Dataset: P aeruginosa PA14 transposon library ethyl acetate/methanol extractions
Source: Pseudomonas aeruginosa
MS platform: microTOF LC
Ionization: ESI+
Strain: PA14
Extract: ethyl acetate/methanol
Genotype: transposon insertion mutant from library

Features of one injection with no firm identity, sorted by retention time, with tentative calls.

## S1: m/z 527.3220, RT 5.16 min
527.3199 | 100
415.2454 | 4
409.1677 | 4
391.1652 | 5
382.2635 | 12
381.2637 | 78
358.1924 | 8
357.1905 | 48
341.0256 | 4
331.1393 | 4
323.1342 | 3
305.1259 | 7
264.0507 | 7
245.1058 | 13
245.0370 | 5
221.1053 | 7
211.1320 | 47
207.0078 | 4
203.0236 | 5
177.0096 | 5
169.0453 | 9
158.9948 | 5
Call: Likely Rha-C10-C10, CCCCCCCC(CC(=O)O)OC(=O)CC(CCCCCCC)OC1OC(C)C(O)C(O)C1O or a close isomer (C26H48O9, [M+Na]+). Class: Fatty Acyls.
Peak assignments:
- 169.0453: C6H10NaO4+
- 305.1259: C13H21O8+
- 527.3199: C26H48NaO9+ precursor
Ranked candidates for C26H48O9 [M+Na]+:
- Rha-C10-C10, CCCCCCCC(CC(=O)O)OC(=O)CC(CCCCCCC)OC1OC(C)C(O)C(O)C1O: 0.72
- CCCCCCCCC(OC(=O)CC(CCCCCCC)OC1OC(C)C(O)C(O)C1O)C(=O)O: 0.04
- something else: 0.24

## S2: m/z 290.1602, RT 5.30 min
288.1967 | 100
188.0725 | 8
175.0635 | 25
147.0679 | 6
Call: Tentative composition C14H20N5O2+. Much of the strong signal is not assigned to this ion.

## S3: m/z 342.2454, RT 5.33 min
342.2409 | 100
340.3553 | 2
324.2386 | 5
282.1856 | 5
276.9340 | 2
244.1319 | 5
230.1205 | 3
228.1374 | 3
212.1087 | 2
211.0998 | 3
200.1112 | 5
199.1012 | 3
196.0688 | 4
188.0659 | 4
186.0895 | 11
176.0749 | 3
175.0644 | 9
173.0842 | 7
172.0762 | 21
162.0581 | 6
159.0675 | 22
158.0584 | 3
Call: Tentative composition C22H32NO2+.
Peak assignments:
- 158.0584: C10H8NO+
- 172.0762: C11H10NO+
- 186.0895: C12H12NO+
- 212.1087: C14H14NO+
- 228.1374: C15H18NO+
- 244.1319: C15H18NO2+ loss of C7H14
- 282.1856: C19H24NO+ loss of C3H8O
- 342.2409: C22H32NO2+ precursor
